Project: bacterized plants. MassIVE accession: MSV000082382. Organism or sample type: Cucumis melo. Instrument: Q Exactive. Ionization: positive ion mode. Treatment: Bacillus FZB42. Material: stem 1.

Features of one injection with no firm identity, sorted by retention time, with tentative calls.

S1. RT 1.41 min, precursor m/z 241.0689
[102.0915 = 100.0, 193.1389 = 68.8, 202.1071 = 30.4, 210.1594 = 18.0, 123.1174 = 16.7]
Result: Unassigned.

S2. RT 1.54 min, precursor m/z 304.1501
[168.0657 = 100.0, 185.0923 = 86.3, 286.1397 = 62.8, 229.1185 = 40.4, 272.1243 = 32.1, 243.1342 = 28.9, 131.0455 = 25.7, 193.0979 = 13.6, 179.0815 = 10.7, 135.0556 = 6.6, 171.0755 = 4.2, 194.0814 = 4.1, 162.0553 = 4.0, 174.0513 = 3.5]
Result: Assigned ions: 286.1397 C12H20N3O5+, 272.1243 C11H18N3O5+, 243.1342 C11H19N2O4+, 229.1185 C10H17N2O4+, 185.0923 C8H13N2O3+, 168.0657 C8H10NO3+. Ion formula probably C12H22N3O6+.

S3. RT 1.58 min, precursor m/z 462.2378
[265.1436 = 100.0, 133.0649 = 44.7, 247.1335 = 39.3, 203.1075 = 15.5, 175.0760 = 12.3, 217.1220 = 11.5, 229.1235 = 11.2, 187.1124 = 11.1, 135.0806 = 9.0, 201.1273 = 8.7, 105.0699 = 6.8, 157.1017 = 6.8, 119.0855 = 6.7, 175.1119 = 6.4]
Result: Small ions: 157.1017 C12H13+, 135.0806 C9H11O+, 119.0855 C9H11+, 105.0699 C8H9+.

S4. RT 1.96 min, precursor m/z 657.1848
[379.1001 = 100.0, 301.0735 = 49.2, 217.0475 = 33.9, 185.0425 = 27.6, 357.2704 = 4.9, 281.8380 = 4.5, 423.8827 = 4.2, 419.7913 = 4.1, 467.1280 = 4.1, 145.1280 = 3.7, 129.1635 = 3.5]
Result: Ranked ion formulas (unconfirmed): C27H40NaO13P2+ 0.23.

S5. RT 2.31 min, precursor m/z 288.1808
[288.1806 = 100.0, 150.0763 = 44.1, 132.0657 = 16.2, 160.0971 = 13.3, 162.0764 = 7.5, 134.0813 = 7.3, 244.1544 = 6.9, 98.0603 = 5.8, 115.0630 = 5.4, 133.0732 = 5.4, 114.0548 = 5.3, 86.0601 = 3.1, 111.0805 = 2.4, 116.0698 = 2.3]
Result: Main product ions: 150.0763 C5H12NO4+, 132.0657 C5H10NO3+. Ion formula probably C14H26NO5+.

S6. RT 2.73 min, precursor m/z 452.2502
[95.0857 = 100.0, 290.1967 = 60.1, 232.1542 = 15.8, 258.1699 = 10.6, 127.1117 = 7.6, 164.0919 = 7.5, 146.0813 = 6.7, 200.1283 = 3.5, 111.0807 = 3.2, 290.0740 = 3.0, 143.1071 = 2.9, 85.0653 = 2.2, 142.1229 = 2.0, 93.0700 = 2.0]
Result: Ranked ion formulas (unconfirmed): C20H38NO10+ 0.83. The first would be C20H34O10 as [M+NH4]+. If C20H38NO10+: fragment formulas: 290.1967 C14H28NO5+, 258.1699 C13H24NO4+, 232.1542 C11H22NO4+, 95.0857 C7H11+. Mass differences fit C6H10O5 to 290.1967.

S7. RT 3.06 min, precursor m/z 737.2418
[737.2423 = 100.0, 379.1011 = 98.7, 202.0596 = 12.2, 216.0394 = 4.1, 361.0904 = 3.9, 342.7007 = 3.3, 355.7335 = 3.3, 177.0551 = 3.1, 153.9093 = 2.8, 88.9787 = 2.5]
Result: Ranked ion formulas (unconfirmed): C31H46O18P+ 0.13.

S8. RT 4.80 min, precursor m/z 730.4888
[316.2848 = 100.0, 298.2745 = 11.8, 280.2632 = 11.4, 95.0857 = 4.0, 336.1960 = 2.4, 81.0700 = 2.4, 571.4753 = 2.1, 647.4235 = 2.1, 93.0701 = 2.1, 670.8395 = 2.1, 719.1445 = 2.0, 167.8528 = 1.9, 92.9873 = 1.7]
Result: Ranked ion formulas (unconfirmed): C42H68NO9+ 0.53. The first would be C42H67NO9 as [M+H]+. If C42H68NO9+: peaks explained: 316.2848 C18H38NO3+, 298.2745 C18H36NO2+.

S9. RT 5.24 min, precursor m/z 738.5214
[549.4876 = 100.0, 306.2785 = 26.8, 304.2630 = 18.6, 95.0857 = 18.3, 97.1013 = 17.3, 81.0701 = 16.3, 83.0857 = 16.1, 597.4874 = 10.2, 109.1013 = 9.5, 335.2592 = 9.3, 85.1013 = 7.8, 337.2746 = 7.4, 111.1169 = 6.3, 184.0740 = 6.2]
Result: Ranked ion formulas (unconfirmed): C47H68N3O4+ 0.13. Small ions: 109.1013 C8H13+, 97.1013 C7H13+, 95.0857 C7H11+, 83.0857 C6H11+, 81.0701 C6H9+.

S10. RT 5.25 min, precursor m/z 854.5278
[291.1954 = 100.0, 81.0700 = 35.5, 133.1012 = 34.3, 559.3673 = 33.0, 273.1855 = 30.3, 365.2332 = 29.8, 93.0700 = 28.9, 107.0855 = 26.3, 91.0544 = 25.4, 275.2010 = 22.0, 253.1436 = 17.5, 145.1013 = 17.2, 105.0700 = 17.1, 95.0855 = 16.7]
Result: Small ions: 133.1012 C10H13+, 107.0855 C8H11+, 93.0700 C7H9+, 91.0544 C7H7+, 81.0700 C6H9+. Possible markers: 91.0544 (benzyl or tropylium).

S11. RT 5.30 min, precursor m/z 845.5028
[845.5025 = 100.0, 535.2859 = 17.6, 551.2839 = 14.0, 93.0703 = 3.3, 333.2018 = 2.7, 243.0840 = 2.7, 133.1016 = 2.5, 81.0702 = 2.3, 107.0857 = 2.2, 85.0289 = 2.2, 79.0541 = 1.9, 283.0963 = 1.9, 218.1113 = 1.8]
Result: Small ions: 133.1016 C10H13+, 107.0857 C8H11+, 93.0703 C7H9+, 85.0289 C4H5O2+, 81.0702 C6H9+.

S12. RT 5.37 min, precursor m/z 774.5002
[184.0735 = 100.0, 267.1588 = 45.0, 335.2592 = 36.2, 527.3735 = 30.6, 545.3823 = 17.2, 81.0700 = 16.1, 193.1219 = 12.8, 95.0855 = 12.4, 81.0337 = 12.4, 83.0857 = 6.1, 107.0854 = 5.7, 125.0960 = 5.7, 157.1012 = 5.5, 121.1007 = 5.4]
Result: Small ions: 107.0854 C8H11+, 95.0855 C7H11+, 83.0857 C6H11+, 81.0700 C6H9+, 81.0337 C5H5O+.

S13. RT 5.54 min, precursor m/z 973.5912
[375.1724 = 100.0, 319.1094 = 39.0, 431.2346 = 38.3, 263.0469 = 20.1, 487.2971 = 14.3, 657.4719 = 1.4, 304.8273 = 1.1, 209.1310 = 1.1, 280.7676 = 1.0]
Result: Assigned ions: 375.1724 C21H28O4P+, 319.1094 C17H20O4P+. Ion formula probably C58H87O8P2+.
Possible structures for C29H43O4P [2M+H]+ (probability): CC(C)(C)c1cc2c(c(C(C)(C)C)c1)OP(=O)(O)Oc1c(cc(C(C)(C)C)cc1C(C)(C)C)C2 30%; other 70%
